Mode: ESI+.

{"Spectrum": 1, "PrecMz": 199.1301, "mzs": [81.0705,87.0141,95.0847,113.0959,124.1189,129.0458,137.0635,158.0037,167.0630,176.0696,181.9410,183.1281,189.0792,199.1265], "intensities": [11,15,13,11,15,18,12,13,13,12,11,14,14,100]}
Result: Small ions: 95.0847 C7H11+. Eluted at 3.5 min.

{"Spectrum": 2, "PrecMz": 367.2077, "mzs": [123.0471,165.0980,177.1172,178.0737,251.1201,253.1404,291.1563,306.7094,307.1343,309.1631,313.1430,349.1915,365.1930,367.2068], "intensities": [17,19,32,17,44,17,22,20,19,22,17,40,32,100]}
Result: Tentative composition C18H32NaO6+. This spectrum alone may not be enough to confirm it. Much of the strong signal is not assigned to this ion. Eluted at 3.5 min.

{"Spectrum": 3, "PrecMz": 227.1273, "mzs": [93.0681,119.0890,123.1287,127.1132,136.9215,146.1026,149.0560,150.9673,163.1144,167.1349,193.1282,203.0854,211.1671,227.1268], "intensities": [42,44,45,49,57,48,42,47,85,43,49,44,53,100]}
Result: Tentative composition C12H19O4+. A better scan would help confirm this. Much of the strong signal is not assigned to this ion. Eluted at 3.6 min.

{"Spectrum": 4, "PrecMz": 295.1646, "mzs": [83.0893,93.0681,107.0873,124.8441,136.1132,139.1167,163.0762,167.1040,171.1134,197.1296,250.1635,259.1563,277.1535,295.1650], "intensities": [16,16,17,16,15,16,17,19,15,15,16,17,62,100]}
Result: Tentative composition C15H23N2O4+. Much of the strong signal is not assigned to this ion. Eluted at 3.6 min.

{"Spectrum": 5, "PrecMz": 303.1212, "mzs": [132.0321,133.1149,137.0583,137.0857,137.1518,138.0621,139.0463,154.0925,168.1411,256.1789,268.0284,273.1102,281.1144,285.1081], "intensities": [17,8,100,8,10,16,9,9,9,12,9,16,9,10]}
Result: Tentative composition C17H19O5+. Confidence 0.84. Eluted at 3.7 min.
Fragment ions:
  137.0583 = C8H9O2+ (C9H10O3 lost)
  273.1102 = C16H17O4+ (CH2O lost)
Candidates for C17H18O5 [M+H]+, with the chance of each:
  COc1ccc(CCC(=O)c2c(O)cc(C)cc2O)cc1O, p=10%
  1,3-bis(4-hydroxy-3-methoxyphenyl)propan-2-one, COc1cc(CC(=O)Cc2ccc(O)c(OC)c2)ccc1O, p=4%
  none of these, p=86%

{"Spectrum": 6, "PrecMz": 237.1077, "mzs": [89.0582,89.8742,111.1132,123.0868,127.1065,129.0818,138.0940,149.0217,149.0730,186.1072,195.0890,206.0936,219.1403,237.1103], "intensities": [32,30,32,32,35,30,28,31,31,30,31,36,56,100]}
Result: Tentative composition C11H18NaO4+. Another ion of the same compound would help confirm this. Much of the strong signal is not assigned to this ion. Eluted at 3.7 min.

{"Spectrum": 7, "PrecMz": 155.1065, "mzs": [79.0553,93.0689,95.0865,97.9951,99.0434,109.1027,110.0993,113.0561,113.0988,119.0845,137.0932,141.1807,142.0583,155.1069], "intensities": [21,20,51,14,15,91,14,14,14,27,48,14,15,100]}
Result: C9H15O2+; most likely C9H14O2 as [M+H]+. No structure assigned. Eluted at 3.7 min.

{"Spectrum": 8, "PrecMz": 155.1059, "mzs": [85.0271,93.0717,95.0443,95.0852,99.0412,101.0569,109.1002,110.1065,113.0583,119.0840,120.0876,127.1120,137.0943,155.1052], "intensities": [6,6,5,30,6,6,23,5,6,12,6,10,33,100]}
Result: Ion formula C9H15O2+; adduct and structure open. A better scan would help confirm this. Eluted at 3.8 min.

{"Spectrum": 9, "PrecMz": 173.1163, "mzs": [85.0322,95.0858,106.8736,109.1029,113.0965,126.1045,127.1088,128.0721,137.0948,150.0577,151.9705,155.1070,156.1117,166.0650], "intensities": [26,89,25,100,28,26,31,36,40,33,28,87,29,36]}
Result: C9H17O3+; most likely C9H16O3 as [M+H]+. No structure assigned. Much of the strong signal is not assigned to this ion. Eluted at 3.8 min.

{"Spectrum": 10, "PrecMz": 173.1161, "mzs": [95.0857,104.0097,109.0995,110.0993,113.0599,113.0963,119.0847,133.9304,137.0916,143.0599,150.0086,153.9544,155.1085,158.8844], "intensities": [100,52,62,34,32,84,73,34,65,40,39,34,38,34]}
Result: C9H17O3+; most likely C9H16O3 as [M+H]+. No structure assigned. Eluted at 3.8 min.

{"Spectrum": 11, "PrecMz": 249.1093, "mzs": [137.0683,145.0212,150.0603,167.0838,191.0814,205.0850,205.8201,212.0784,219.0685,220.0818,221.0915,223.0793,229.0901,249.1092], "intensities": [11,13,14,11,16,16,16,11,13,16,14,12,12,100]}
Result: Tentative composition C12H18NaO4+. A better scan would help confirm this. Eluted at 3.8 min.

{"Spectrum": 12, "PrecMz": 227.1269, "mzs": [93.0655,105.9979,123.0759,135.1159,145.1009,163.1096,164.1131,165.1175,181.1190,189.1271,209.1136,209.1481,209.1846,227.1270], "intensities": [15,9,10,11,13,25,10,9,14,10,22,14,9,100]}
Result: Ion formula C12H19O4+; adduct and structure open. Eluted at 3.9 min.

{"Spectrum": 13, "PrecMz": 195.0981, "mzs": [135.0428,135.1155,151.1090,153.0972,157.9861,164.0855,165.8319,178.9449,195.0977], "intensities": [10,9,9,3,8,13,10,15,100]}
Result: Ion formula C9H16NaO3+; adduct and structure open. Another ion of the same compound would help confirm this. Eluted at 3.9 min.

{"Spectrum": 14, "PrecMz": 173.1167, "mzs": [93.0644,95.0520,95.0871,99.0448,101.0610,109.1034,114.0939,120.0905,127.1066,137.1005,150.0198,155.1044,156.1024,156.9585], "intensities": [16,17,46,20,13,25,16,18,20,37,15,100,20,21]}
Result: C9H17O3+; most likely C9H16O3 as [M+H]+. No structure assigned. Much of the strong signal is not assigned to this ion. Eluted at 3.9 min.

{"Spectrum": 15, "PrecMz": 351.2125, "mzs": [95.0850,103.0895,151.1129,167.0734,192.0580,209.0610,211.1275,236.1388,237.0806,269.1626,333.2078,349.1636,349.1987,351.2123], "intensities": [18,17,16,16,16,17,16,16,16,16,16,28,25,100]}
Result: Tentative composition C18H32NaO5+. Another ion of the same compound would help confirm this. Much of the strong signal is not assigned to this ion. Eluted at 3.9 min.

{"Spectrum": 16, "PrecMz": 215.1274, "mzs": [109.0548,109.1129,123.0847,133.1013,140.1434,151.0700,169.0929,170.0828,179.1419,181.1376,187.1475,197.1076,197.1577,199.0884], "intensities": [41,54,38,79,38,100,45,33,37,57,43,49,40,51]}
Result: Unassigned. Eluted at 4.0 min.

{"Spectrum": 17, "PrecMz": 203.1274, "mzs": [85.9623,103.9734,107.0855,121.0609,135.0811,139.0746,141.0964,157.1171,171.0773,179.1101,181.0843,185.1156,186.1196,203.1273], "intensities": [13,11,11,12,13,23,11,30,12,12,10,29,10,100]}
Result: Ion formula C10H19O4+; adduct and structure open. Eluted at 4.1 min.

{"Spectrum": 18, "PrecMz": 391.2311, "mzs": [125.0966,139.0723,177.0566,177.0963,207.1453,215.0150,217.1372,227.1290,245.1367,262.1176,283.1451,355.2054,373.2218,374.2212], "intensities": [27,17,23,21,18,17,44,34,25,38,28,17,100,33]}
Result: Precursor loses H2O to 373.2218. Small ions: 125.0966 C8H13O+. Eluted at 4.1 min.

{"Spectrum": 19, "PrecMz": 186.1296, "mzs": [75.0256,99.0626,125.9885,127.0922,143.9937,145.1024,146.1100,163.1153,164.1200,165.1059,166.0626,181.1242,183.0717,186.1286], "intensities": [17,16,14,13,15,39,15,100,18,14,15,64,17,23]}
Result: Unassigned. Eluted at 4.1 min.

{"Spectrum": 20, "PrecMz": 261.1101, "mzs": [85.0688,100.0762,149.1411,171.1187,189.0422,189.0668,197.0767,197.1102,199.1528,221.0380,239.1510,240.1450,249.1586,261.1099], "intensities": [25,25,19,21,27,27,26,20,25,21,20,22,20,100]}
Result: Small ions: 100.0762 C5H10NO+. Eluted at 4.1 min.

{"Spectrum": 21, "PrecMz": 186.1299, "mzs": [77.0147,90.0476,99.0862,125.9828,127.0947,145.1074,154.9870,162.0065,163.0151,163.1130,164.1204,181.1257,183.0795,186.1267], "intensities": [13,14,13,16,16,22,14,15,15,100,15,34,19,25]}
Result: Unknown. Eluted at 4.1 min.

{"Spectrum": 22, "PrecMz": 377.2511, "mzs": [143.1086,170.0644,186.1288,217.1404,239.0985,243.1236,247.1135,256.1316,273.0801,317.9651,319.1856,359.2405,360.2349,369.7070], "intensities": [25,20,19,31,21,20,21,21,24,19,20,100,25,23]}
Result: Precursor loses H2O to 359.2405. Eluted at 4.2 min.

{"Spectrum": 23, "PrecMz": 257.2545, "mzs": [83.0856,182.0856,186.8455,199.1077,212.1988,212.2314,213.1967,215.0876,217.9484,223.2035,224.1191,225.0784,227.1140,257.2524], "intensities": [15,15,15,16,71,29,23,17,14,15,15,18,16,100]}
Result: No confident match or formula. Eluted at 4.2 min.

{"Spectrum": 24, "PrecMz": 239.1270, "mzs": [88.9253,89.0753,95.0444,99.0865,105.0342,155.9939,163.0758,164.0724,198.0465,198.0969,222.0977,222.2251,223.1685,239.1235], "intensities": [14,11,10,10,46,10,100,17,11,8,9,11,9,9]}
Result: C13H19O4+; most likely C13H18O4 as [M+H]+. No structure assigned. Confidence 0.82. Eluted at 4.2 min.
Fragment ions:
  105.0342 = C7H5O+ (C6H14O3 lost)
  163.0758 = C10H11O2+ (C3H8O2 lost)

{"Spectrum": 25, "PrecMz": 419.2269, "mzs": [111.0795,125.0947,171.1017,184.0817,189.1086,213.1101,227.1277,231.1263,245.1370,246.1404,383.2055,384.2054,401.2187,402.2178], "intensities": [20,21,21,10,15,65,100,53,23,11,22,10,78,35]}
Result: Tentative composition C20H35O9+. Eluted at 4.3 min.
Fragment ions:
  111.0795 = C7H11O+
  125.0947 = C8H13O+
  171.1017 = C9H15O3+
  213.1101 = C11H17O4+
  227.1277 = C12H19O4+ (C8H16O5 lost)
  245.1370 = C12H21O5+ (C8H14O4 lost)
  383.2055 = C20H31O7+ (2 H2O lost)

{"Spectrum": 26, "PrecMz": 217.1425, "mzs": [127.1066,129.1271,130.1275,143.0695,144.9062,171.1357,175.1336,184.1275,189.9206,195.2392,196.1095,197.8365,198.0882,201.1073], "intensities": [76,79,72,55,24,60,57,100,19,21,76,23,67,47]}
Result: Tentative composition C11H21O4+. A better scan would help confirm this. Eluted at 4.3 min.

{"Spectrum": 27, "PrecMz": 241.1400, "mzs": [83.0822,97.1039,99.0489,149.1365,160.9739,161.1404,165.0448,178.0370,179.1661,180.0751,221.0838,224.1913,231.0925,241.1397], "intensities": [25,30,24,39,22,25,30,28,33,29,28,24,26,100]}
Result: Ion formula C11H22NaO4+; adduct and structure open. Another ion of the same compound would help confirm this. Much of the strong signal is not assigned to this ion. Eluted at 4.4 min.

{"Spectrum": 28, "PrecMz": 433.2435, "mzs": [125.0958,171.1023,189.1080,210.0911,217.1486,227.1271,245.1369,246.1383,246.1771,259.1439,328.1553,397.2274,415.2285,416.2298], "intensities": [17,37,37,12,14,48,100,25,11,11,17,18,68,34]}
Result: Tentative composition C21H37O9+. Eluted at 4.5 min.
Fragment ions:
  125.0958 = C8H13O+
  227.1271 = C12H19O4+
  245.1369 = C12H21O5+ (C9H16O4 lost)
  415.2285 = C21H35O8+ (H2O lost)

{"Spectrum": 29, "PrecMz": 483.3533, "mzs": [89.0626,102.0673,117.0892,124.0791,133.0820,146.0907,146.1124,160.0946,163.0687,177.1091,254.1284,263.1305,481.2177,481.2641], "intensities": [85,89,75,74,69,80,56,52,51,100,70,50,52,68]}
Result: Tentative composition C24H51O9+. A better scan would help confirm this. Much of the strong signal is not assigned to this ion. Eluted at 4.6 min.

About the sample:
Species: Homo sapiens
MS platform: maXis
Preparation in this study: Moist swabs (50% ethanol) extracted in ethanol-water 1:1; reverse phase C18 LC, positive electrospray on a maXis Impact HD QTOF; amitriptyline as internal standard.
Clinical group: healthy
Extract: ethanol-water (1:1)
Material: skin swab, palm
Method: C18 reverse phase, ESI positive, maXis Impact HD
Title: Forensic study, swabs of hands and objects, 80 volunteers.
